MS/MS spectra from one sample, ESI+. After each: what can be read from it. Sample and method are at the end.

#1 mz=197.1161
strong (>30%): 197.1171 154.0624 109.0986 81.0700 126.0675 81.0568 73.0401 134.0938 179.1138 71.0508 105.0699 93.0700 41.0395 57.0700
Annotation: Ion formula probably C11H17O3+. (p = 0.86).
Annotated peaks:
  41.0395 = C3H5+
  57.0700 = C4H9+
  81.0700 = C6H9+
  93.0700 = C7H9+
  105.0699 = C8H9+ (loss of C3H8O3)
  197.1171 = C11H17O3+ precursor

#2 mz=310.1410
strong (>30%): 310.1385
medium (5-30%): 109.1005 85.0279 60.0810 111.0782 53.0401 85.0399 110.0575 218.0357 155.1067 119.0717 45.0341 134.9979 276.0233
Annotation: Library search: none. Formula: undetermined. Small ions: 85.0399 C3H5N2O+, 85.0279 C4H5O2+, 60.0810 C3H10N+, 45.0341 C2H5O+. Often a marker: 85.0279 (the acylcarnitine marker); isomers are possible.

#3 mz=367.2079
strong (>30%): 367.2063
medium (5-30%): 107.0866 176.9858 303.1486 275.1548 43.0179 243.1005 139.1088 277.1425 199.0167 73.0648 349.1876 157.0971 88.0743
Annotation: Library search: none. Formula: undetermined. Small ions: 88.0743 C4H10NO+, 43.0179 C2H3O+.

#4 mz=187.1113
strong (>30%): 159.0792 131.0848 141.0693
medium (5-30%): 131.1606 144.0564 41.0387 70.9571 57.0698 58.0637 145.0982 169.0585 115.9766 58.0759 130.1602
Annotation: Ion C13H15O+, likely [M+H]+ of C13H14O; structure open. (p = 0.81).
Annotated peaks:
  41.0387 = C3H5+
  57.0698 = C4H9+
  131.0848 = C10H11+ (loss of C3H4O)
  141.0693 = C11H9+ (loss of C2H6O)
  159.0792 = C11H11O+ (loss of C2H4)

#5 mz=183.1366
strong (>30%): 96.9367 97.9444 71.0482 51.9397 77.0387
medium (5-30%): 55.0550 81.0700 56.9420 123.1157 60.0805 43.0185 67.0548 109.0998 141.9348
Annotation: Ion formula probably C11H19O2+. Much of the strong signal is not assigned to this ion.

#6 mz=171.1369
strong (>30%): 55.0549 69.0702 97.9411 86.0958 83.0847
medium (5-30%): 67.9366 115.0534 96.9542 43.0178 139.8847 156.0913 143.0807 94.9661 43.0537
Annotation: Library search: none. Formula: undetermined. Small ions: 83.0847 C6H11+, 69.0702 C5H9+, 55.0549 C4H7+, 43.0537 C3H7+, 43.0178 C2H3O+.

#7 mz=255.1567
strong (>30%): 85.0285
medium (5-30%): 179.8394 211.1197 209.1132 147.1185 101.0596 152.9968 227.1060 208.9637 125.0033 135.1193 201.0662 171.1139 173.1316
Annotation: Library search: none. Formula: undetermined.

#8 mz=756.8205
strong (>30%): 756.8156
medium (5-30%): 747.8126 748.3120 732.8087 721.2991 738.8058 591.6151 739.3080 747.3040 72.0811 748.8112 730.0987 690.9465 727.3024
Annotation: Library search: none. Formula: undetermined. Mass differences fit H2O to 738.8058. Small ions: 72.0811 C4H10N+.

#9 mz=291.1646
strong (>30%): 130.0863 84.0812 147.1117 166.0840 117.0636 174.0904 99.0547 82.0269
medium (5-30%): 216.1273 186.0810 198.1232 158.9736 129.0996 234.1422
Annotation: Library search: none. Formula: undetermined. Small ions: 147.1117 C6H15N2O2+, 99.0547 C4H7N2O+, 84.0812 C5H10N+. Often a marker: 84.0812 (lysine or pipecolate immonium); isomers are possible.

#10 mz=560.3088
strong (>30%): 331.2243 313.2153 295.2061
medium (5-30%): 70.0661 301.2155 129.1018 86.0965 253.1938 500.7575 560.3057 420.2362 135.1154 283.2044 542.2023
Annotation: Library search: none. Formula: undetermined. Small ions: 86.0965 C5H12N+, 70.0661 C4H8N+. Often a marker: 86.0965 (leucine or isoleucine immonium), 70.0661 (proline immonium); isomers are possible.

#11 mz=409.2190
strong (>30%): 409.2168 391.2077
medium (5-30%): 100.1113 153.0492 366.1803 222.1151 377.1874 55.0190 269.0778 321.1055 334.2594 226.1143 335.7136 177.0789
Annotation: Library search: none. Formula candidates: C21H28F3N4O+ 0.24. Mass differences fit H2O to 391.2077. Small ions: 100.1113 C6H14N+, 55.0190 C3H3O+.

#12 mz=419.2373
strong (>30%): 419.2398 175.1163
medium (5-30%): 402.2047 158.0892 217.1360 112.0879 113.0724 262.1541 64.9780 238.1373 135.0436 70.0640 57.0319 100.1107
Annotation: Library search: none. Formula: undetermined. Small ions: 100.1107 C6H14N+, 70.0640 C4H8N+. Often a marker: 70.0640 (proline immonium); isomers are possible.

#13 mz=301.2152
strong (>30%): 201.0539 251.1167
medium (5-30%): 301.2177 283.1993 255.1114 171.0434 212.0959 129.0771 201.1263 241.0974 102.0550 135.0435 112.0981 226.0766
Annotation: Ion formula probably C20H29O2+. Much of the strong signal is not assigned to this ion.

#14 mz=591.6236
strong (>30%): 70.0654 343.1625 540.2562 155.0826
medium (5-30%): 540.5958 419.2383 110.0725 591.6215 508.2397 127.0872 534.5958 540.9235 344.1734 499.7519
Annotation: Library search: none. Formula: undetermined. Small ions: 127.0872 C6H11N2O+, 70.0654 C4H8N+. Often a marker: 70.0654 (proline immonium); isomers are possible.

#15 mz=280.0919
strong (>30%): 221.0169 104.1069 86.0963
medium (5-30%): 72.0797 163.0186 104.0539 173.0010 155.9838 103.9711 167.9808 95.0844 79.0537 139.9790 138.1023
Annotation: [M+Na]+ of C8H20NO6P; best candidate, uncertain: Glycero-3-phosphocholine, C[N+](C)(C)CCOP(=O)([O-])OCC(O)CO. Class: Glycerophospholipids. (p = 0.62).
Possible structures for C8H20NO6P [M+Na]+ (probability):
  Glycero-3-phosphocholine, C[N+](C)(C)CCOP(=O)([O-])OCC(O)CO: 0.62
  beta-glycerylphosphocholine, C[N+](C)(C)CCOP(=O)([O-])OC(CO)CO: 0.10
  something else: 0.28
Annotated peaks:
  72.0797 = C4H10N+
  79.0537 = C6H7+
  86.0963 = C5H12N+
  95.0844 = C7H11+
  104.1069 = C5H14NO+
  221.0169 = C5H11NaO6P+ (loss of C3H9N)

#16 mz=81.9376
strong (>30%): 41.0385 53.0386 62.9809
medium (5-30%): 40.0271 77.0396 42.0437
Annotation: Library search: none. Formula: undetermined.

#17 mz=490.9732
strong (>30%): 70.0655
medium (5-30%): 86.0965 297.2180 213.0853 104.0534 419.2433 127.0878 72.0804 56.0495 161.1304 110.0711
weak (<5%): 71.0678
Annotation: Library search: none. Formula: undetermined. Small ions: 86.0965 C5H12N+, 72.0804 C4H10N+, 70.0655 C4H8N+, 56.0495 C3H6N+. Often a marker: 86.0965 (leucine or isoleucine immonium), 70.0655 (proline immonium); isomers are possible.

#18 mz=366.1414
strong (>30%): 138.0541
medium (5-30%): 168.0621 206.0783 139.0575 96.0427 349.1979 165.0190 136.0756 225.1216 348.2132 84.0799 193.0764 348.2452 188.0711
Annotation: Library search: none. Formula: undetermined. Small ions: 84.0799 C5H10N+.

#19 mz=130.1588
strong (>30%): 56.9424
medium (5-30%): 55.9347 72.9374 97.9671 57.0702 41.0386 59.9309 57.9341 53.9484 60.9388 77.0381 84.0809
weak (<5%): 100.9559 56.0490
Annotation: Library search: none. Formula: undetermined. Small ions: 57.0702 C4H9+.

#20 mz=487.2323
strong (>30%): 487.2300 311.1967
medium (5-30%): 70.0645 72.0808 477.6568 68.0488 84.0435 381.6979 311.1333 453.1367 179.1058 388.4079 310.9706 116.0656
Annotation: Ion formula probably C28H31N4O4+.

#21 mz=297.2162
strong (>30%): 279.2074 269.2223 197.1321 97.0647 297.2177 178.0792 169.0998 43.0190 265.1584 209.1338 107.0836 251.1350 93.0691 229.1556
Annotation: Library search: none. Formula candidates: C16H29N2O3+ 0.86. Top candidate: [M+H]+ of C16H28N2O3. If C16H29N2O3+: fragment formulas: 279.2074 C16H27N2O2+, 269.2223 C15H29N2O2+, 229.1556 C11H21N2O3+, 197.1321 C15H17+, 169.0998 C13H13+, 97.0647 C6H9O+, 93.0691 C7H9+, 43.0190 C2H3O+. Mass differences fit CO to 269.2223.

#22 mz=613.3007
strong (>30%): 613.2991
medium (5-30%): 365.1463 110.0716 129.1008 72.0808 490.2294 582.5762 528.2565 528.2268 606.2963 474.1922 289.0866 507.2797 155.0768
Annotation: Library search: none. Formula: undetermined. Small ions: 72.0808 C4H10N+.

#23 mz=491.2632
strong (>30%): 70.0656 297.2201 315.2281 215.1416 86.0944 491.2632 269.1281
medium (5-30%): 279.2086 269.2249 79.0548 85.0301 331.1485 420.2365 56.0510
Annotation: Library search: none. Formula: undetermined. Small ions: 79.0548 C6H7+, 70.0656 C4H8N+. Often a marker: 70.0656 (proline immonium); isomers are possible.

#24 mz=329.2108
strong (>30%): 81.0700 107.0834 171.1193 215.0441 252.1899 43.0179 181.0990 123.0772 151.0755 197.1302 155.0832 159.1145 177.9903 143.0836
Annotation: The ion is C21H29O3+. Much of the strong signal is not assigned to this ion.

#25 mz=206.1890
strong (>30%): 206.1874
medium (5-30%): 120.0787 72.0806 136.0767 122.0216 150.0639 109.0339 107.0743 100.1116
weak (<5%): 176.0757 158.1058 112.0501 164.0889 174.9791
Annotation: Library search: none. Formula: undetermined. Small ions: 100.1116 C6H14N+, 72.0806 C4H10N+.

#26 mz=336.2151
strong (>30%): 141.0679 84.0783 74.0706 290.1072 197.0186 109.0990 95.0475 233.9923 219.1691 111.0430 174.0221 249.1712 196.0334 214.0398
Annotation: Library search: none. Formula: undetermined. Small ions: 74.0706 C2H8N3+.

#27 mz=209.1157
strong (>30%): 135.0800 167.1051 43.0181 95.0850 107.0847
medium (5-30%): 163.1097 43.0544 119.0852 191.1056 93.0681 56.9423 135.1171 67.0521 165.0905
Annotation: Ion formula probably C12H17O3+. (p = 0.87).
Annotated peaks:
  43.0181 = C2H3O+
  43.0544 = C3H7+
  95.0850 = C7H11+
  107.0847 = C8H11+
  119.0852 = C9H11+ (loss of C3H6O3)
  135.0800 = C9H11O+ (loss of C3H6O2)
  135.1171 = C10H15+ (loss of C2H2O3)
  165.0905 = C10H13O2+ (loss of C2H4O)
  167.1051 = C10H15O2+ (loss of C2H2O)
  191.1056 = C12H15O2+ (loss of H2O)

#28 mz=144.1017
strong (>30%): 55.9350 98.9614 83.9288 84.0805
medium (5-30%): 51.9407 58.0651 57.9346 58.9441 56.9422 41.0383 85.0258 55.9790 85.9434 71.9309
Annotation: The ion is C7H14NO2+. Much of the strong signal is not assigned to this ion.

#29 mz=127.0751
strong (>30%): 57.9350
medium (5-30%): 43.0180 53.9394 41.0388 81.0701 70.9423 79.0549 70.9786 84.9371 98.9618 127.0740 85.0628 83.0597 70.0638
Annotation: Ion formula probably C7H11O2+. Much of the strong signal is not assigned to this ion.

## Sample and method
Organism: Homo sapiens
Mass spectrometer: 6545 Q-TOF LC/MS
Dataset: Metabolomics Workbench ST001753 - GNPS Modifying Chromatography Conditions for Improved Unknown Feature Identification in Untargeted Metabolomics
